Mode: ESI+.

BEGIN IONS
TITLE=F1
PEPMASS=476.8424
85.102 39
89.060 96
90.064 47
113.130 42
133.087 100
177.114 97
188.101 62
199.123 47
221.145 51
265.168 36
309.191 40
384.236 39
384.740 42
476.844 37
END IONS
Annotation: Fragments with one fitting formula: 89.060 C4H9O2+, 85.102 C6H13+. Possible markers: 89.060 (polyethylene glycol unit). Formula: undetermined. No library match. RT 6.7 min.

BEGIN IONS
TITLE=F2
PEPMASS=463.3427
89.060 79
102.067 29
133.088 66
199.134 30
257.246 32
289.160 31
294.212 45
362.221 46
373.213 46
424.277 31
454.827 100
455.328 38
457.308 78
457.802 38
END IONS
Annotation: Fragments with one fitting formula: 89.060 C4H9O2+. Possible markers: 89.060 (polyethylene glycol unit). Formula: undetermined. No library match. RT 6.8 min.

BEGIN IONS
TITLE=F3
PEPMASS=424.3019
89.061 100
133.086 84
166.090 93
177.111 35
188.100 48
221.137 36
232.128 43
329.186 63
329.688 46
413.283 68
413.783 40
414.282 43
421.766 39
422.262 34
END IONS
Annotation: Fragments with one fitting formula: 89.061 C4H9O2+. Possible markers: 89.061 (polyethylene glycol unit). Formula: undetermined. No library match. RT 6.8 min.

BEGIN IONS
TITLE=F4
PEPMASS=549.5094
89.059 8
107.070 37 C4H11O3+
108.074 3
275.259 100 C16H35O3+
276.263 23
END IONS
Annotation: Tentatively 2-(2-dodecoxyethoxy)ethanol, CCCCCCCCCCCCOCCOCCO or a related isomer (C16H34O3, [2M+H]+). Likely class: Organooxygen compounds. This ion alone may not settle the call. Estimated probability 0.68. RT 7.0 min.

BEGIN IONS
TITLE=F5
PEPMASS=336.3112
89.058 18
90.062 4
133.085 24
151.097 40 C6H15O4+
153.098 6
213.225 5
233.066 4
257.249 6 C16H33O2+
274.319 5
315.182 4
319.285 100 C18H39O4+
320.286 24
321.287 7
321.325 4
END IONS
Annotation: Best ion formula, uncertain: C18H42NO4+. This ion alone may not settle the call. Estimated probability 0.60. RT 7.0 min.

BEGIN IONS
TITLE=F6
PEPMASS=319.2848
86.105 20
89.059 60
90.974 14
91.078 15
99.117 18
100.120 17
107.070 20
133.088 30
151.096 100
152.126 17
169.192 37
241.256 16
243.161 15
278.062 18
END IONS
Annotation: Ion formula C18H39O4+; adduct and structure open. This ion alone may not settle the call. Much of the strong signal is not assigned to this ion. RT 7.0 min.

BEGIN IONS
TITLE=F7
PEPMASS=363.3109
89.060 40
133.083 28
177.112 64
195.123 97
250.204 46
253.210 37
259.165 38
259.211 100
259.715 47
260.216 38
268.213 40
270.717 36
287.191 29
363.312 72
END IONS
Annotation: Best ion formula, uncertain: C20H43O5+. A better scan would help confirm this. Much of the strong signal is not assigned to this ion. RT 7.0 min.

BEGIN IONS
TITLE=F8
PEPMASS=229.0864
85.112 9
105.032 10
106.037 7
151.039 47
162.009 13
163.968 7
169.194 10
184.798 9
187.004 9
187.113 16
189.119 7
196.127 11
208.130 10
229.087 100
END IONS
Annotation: C14H13O3+; most likely C14H12O3 as [M+H]+. No structure assigned. RT 7.1 min.

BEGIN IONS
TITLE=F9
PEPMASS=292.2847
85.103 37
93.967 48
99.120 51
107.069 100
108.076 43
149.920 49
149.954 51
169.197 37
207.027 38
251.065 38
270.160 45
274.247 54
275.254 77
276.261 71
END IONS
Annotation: Fragments with one fitting formula: 107.069 C4H11O3+, 85.103 C6H13+. Formula: undetermined. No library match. RT 7.1 min.

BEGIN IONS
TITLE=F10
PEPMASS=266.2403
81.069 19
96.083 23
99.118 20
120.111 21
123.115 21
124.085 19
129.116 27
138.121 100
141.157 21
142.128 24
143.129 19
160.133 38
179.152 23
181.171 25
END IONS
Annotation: Formula: undetermined. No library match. RT 7.2 min.

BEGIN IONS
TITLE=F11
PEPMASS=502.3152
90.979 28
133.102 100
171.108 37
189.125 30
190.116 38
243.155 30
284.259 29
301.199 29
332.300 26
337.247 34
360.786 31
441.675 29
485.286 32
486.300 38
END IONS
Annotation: Losses from the precursor: NH3 to 485.286. Fragments with one fitting formula: 133.102 C10H13+. Formula: undetermined. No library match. RT 7.2 min.

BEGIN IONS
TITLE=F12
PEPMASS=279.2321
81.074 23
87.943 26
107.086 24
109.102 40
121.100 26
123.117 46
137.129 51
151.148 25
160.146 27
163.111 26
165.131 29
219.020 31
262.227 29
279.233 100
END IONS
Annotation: Ion formula C18H31O2+; adduct and structure open. Much of the strong signal is not assigned to this ion. RT 7.2 min.

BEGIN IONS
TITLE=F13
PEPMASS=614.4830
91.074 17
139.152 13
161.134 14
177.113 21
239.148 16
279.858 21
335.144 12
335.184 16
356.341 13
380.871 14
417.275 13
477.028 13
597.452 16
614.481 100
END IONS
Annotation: Losses from the precursor: NH3 to 597.452. Fragments with one fitting formula: 91.074 C4H11O2+. Formula: undetermined. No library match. RT 7.2 min.

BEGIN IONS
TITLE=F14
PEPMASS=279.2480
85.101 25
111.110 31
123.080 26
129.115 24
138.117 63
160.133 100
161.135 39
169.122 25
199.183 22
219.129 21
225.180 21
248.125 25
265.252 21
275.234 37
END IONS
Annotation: Formula: undetermined. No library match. RT 7.3 min.

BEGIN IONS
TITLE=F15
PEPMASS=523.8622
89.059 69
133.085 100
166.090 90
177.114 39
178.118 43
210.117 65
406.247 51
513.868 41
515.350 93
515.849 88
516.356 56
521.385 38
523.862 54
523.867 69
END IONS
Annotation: Fragments with one fitting formula: 89.059 C4H9O2+. Possible markers: 89.059 (polyethylene glycol unit). Formula: undetermined. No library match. RT 7.4 min.

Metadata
Organism listed for the study: Homo sapiens
Instrument: maXis
Material: personal beauty product
Method: UPLC-Q-TOF maXis positive mode
Dataset: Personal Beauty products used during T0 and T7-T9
